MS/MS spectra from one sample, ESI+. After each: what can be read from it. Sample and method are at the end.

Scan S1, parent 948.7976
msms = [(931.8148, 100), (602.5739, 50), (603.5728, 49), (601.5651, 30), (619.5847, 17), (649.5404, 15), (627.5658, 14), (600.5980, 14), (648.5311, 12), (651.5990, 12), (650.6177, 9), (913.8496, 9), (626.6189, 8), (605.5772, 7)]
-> Tentative composition C61H106NO6+. Confidence 0.56. RT = 68.9 min.
Peak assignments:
  602.5739 C36H76NO5+
  603.5728 C40H75O3+
  619.5847 C44H75O+
  648.5311 C40H72O6+•
  649.5404 C40H73O6+

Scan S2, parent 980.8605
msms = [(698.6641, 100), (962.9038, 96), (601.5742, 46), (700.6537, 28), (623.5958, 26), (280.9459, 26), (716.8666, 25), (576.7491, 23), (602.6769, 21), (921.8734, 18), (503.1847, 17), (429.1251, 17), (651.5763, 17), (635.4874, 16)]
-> Tentative composition C63H114NO6+. RT = 69.7 min

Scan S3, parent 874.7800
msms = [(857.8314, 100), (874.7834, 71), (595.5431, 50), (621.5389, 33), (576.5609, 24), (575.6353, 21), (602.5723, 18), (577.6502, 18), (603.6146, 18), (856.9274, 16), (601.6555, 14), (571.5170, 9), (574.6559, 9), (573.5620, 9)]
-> Tentative composition C55H104NO6+. This scan alone may not settle the call. RT = 68.6 min

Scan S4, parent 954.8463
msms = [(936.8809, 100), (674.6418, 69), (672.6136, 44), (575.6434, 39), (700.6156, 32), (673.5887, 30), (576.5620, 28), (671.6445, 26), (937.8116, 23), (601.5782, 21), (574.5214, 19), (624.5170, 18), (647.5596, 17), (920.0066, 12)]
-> Composition C61H112NO6+; not identified further. RT = 69.4 min

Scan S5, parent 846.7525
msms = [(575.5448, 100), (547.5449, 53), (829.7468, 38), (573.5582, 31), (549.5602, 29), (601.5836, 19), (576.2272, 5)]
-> Tentative composition C53H100NO6+. This scan alone may not settle the call. RT = 69.3 min

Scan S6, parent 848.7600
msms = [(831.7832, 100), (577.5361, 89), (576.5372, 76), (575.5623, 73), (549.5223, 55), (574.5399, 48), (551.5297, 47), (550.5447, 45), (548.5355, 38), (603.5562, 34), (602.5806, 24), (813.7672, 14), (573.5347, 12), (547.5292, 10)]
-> Tentative composition C53H100NO6+. What was isolated is the M+2 isotope of that ion. Confidence 0.71. RT = 69.4 min

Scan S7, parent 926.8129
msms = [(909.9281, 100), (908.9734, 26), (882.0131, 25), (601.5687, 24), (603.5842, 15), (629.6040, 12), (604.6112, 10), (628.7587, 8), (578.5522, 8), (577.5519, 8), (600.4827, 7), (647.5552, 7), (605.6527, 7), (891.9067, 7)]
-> Tentative composition C59H108NO6+. Some main peaks are unassigned, so the spectrum may be mixed. RT = 69.6 min

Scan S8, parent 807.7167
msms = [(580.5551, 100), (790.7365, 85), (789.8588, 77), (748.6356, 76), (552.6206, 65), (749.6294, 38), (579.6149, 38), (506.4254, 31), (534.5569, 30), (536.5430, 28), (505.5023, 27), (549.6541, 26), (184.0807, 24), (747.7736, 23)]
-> Tentative composition C49H95N2O6+. Another ion of the same compound would help confirm this. RT = 68.2 min

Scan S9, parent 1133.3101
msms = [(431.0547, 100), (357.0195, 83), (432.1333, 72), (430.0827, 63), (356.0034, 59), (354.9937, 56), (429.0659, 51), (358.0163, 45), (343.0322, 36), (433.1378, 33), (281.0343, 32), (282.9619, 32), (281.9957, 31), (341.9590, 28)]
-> Reads as siloxane background ion. This scan alone may not settle the call. Confidence 0.93. RT = 68.5 min

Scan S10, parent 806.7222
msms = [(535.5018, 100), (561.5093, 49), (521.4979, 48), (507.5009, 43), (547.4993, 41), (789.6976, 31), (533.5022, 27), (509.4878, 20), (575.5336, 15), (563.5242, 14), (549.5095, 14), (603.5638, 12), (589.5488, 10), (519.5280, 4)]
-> Tentative composition C50H96NO6+. RT = 68.7 min

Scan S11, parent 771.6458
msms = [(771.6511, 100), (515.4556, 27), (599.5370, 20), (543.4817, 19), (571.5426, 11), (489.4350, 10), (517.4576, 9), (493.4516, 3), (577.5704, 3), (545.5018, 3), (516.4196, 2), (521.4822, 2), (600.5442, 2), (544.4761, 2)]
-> Composition C47H88NaO6+; not identified further. This scan alone may not settle the call. RT = 68.2 min

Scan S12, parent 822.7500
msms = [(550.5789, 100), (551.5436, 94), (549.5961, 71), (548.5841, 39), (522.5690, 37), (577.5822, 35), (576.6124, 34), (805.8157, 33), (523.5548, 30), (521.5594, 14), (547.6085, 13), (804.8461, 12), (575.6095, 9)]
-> Composition C51H100NO6+; not identified further. This scan alone may not settle the call. RT = 69.0 min

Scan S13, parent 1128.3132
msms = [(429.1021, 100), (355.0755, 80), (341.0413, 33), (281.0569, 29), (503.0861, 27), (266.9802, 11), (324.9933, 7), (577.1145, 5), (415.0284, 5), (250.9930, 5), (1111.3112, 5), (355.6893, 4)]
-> Reads as siloxane background ion. This scan alone may not settle the call. Confidence 0.93. RT = 68.4 min

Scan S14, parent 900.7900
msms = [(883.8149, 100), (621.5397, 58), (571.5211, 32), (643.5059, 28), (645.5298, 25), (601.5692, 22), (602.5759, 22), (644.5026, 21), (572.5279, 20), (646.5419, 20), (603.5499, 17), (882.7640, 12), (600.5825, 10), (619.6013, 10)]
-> Tentative composition C57H104NO6+. What was isolated is the M+2 isotope of that ion. RT = 68.9 min

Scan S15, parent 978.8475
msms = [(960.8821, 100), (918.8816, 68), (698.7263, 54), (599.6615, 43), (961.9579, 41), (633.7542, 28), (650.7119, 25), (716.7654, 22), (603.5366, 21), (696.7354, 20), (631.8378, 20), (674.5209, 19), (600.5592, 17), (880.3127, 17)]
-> Tentative composition C63H112NO6+. RT = 69.0 min

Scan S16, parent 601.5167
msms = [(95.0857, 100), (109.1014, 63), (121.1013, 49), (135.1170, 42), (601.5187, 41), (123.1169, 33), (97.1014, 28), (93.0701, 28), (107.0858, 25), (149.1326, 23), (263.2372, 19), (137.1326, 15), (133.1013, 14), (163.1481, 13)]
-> Ion C39H69O4+, likely [M+H-H2O]+ of C39H70O5; structure open. Confidence 0.84. RT = 69.5 min.
Peak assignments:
  93.0701 C7H9+
  95.0857 C7H11+
  97.1014 C7H13+
  107.0858 C8H11+
  109.1014 C8H13+
  121.1013 C9H13+
  123.1169 C9H15+
  133.1013 C10H13+
  135.1170 C10H15+
  137.1326 C10H17+
  149.1326 C11H17+
  163.1481 C12H19+
  263.2372 C18H31O+
  601.5187 precursor

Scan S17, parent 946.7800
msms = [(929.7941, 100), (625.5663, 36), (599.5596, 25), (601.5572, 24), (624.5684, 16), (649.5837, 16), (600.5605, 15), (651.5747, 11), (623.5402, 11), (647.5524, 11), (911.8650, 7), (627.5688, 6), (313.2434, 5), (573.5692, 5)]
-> Tentative composition C61H104NO6+. This scan alone may not settle the call. Confidence 0.71. RT = 68.8 min.
Peak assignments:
  599.5596 C37H75O5+
  600.5605 C44H72+•
  601.5572 C40H73O3+
  623.5402 C42H71O3+

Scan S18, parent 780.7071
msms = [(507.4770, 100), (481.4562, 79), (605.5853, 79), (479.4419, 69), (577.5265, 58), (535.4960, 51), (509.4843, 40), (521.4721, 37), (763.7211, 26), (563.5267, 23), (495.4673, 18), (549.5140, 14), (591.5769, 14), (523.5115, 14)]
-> Composition C48H94NO6+; not identified further. RT = 68.8 min

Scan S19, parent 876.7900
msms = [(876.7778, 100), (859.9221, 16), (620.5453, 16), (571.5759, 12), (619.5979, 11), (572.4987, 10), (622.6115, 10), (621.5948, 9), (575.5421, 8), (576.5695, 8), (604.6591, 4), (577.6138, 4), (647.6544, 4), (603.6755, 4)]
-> Tentative composition C55H104NO6+. What was isolated is the M+2 isotope of that ion. RT = 69.3 min

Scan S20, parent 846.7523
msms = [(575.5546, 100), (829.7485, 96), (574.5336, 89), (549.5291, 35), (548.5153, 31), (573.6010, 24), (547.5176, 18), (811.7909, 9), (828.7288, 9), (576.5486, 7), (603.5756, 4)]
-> Tentative composition C53H100NO6+. Confidence 0.78. RT = 68.3 min.
Peak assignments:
  574.5336 C38H70O3+•
  829.7485 C53H99NO5+•

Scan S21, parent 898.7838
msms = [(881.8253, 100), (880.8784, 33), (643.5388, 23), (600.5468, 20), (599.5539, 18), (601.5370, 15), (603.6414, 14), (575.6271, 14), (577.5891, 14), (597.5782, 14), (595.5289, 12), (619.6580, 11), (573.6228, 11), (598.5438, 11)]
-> Tentative composition C57H104NO6+. RT = 68.6 min

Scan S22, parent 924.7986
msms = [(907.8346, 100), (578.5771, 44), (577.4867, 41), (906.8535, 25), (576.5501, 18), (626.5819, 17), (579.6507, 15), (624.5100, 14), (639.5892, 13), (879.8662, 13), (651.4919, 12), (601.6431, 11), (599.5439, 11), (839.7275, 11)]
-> Tentative composition C59H106NO6+. RT = 68.8 min

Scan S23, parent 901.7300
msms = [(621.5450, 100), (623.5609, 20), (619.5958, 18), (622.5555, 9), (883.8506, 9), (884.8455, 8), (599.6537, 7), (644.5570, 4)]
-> Tentative composition C57H98NaO6+. RT = 68.9 min

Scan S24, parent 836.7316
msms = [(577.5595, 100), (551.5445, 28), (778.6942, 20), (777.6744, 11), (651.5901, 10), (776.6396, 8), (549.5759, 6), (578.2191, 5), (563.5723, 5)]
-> Tentative composition C51H98NO7+. This scan alone may not settle the call. RT = 68.1 min

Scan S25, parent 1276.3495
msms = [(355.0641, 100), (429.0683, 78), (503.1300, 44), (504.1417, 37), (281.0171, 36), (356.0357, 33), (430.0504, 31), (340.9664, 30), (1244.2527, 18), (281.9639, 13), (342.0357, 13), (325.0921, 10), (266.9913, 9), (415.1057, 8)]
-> Reads as siloxane background ion. This scan alone may not settle the call. Confidence 0.93. RT = 69.6 min

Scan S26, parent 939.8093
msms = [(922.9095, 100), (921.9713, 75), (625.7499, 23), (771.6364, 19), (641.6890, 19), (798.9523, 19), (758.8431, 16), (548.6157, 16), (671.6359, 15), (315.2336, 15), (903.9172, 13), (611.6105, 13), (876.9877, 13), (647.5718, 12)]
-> Composition C59H107N2O6+; not identified further. Another ion of the same compound would help confirm this. RT = 69.6 min

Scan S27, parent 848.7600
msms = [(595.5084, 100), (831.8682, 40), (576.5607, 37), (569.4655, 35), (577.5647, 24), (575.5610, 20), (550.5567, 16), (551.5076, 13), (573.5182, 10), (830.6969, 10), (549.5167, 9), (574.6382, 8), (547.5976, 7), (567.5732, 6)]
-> Tentative composition C53H100NO6+. What was isolated is the M+2 isotope of that ion. RT = 68.4 min

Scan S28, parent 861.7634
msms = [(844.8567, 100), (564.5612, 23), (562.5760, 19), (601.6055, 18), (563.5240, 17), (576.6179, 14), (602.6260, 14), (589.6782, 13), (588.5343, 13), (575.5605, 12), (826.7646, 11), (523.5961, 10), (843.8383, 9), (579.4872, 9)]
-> Tentative composition C53H101N2O6+. Another ion of the same compound would help confirm this. RT = 69.2 min

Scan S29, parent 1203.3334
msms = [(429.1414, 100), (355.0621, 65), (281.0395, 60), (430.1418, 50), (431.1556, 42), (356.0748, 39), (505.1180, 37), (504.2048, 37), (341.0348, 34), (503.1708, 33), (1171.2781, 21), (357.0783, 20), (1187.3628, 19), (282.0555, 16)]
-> Reads as siloxane background ion. This scan alone may not settle the call. Confidence 0.93. RT = 69.1 min

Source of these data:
Species: Mus musculus
Mass spectrometer: LTQ Orbitrap Velos
Material: lung
Method: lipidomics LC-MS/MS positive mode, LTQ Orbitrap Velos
Time: 4 days
Treatment: mock infection (PBS)
Project: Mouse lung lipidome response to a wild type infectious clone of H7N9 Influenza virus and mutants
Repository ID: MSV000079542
